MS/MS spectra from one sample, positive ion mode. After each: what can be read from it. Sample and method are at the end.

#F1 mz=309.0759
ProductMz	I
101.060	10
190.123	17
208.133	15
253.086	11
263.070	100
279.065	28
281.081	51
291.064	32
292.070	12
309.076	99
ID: Ion C18H13O5+, likely [M+H]+ of C18H12O5; structure open. Estimated probability 0.75. tR 2.6 min.
Structure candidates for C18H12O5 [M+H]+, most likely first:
4,9,11-trihydroxy-2-methyl-11H-benzo[b]fluorene-5,10-dione, Cc1cc(O)c2c(c1)C(O)C1=C2C(=O)c2cccc(O)c2C1=O: 0.06
Lagumycin B, Cc1cc(O)c2c(c1)COC1=C2C(=O)c2cccc(O)c2C1=O: 0.05
none of these: 0.89
Peak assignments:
m/z 253.086 C16H13O3+ (loss of C2O2)
m/z 263.070 C17H11O3+ (loss of CH2O2)
m/z 279.065 C17H11O4+ (loss of CH2O)
m/z 281.081 C17H13O4+ (loss of CO)
m/z 309.076 precursor

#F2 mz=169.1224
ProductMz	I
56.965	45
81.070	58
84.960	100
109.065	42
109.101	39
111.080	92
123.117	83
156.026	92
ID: Ion C10H17O2+, likely [M+H]+ of C10H16O2; structure open. Estimated probability 0.91. tR 2.4 min.
Structure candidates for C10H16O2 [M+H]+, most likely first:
Lilac aldehyde C, C=CC1(C)CCC(C(C)C=O)O1: 0.18
5,5-dipropylfuran-2-one, CCCC1(CCC)C=CC(=O)O1: 0.04
none of these: 0.78
Peak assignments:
m/z 81.070 C6H9+ (loss of C4H8O2)
m/z 109.065 C7H9O+ (loss of C3H8O)
m/z 109.101 C8H13+ (loss of C2H4O2)
m/z 111.080 C7H11O+ (loss of C3H6O)
m/z 123.117 C9H15+ (loss of CH2O2)

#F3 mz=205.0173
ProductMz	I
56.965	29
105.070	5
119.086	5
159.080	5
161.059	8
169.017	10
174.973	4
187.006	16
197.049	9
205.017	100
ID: Probably not a sample metabolite as such: calcium adduct ion, CaC9H9O3+. Estimated probability 0.87. tR 2.6 min.

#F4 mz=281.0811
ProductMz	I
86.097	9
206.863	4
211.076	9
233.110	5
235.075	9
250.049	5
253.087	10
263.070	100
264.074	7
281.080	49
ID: Ion C17H13O4+, likely [M+H]+ of C17H12O4; structure open. A better scan would help confirm this. Estimated probability 0.76. tR 2.6 min.
Peak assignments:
m/z 211.076 C14H11O2+ (loss of C3H2O2)
m/z 235.075 C16H11O2+ (loss of CH2O2)
m/z 263.070 C17H11O3+ (loss of H2O)
m/z 281.080 precursor

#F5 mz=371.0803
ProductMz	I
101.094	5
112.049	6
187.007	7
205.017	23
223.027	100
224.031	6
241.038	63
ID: Reads as metal adduct ion. Estimated probability 0.79. tR 2.6 min.

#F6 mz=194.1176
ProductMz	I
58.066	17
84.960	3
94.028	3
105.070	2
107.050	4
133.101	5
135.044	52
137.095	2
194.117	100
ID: Tentatively (4-carboxyphenyl)methyl-trimethylazanium, C[N+](C)(C)Cc1ccc(C(=O)O)cc1 (C11H16NO2, [M]+). Estimated probability 0.57. tR 2.6 min.
Structure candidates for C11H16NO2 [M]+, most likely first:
(4-carboxyphenyl)methyl-trimethylazanium, C[N+](C)(C)Cc1ccc(C(=O)O)cc1: 0.57
(3-carboxyphenyl)methyl-trimethylazanium, C[N+](C)(C)Cc1cccc(C(=O)O)c1: 0.06
none of these: 0.37
Peak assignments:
m/z 58.066 C3H8N+
m/z 94.028 C5H4NO+
m/z 105.070 C8H9+ (loss of C3H7NO2)
m/z 107.050 C7H7O+ (loss of C4H9NO)
m/z 133.101 C10H13+ (loss of CH3NO2)
m/z 135.044 C8H7O2+ (loss of C3H9N)
m/z 194.117 precursor

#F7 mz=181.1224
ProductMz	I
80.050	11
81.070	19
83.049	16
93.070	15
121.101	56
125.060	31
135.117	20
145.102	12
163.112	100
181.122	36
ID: Ion C11H17O2+, likely [M+H]+ of C11H16O2; structure open. Estimated probability 0.87. tR 2.6 min.
Structure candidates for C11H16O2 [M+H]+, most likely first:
Dihydroactinidiolide, CC1(C)CCCC2(C)OC(=O)C=C12: 0.30
4-(4-methylpent-3-enyl)-2,3-dihydropyran-6-one, CC(C)=CCCC1=CC(=O)OCC1: 0.05
none of these: 0.65
Peak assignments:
m/z 81.070 C6H9+
m/z 83.049 C5H7O+ (loss of C6H10O)
m/z 93.070 C7H9+ (loss of C4H8O2)
m/z 121.101 C9H13+ (loss of C2H4O2)
m/z 125.060 C7H9O2+ (loss of C4H8)
m/z 135.117 C10H15+ (loss of CH2O2)
m/z 145.102 C11H13+ (loss of 2 H2O)
m/z 163.112 C11H15O+ (loss of H2O)
m/z 181.122 precursor

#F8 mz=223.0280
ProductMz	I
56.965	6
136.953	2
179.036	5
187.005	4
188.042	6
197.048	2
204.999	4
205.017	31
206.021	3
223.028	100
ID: Precursor loses H2O to 205.017. Formula candidates: C7H11O6S+ (28% of fragment height). tR 2.6 min.

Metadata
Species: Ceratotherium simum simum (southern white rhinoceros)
Mass spectrometer: Q Exactive
Health: healthy
Sex: female
Setting: zoo
Latitude and longitude as deposited: 32.88 N, 117.23 W
Extract: methanol-water (1:1)
Material: feces
Method: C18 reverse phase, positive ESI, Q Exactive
Dataset: SD Zoo - Rhino fecal samples 2019
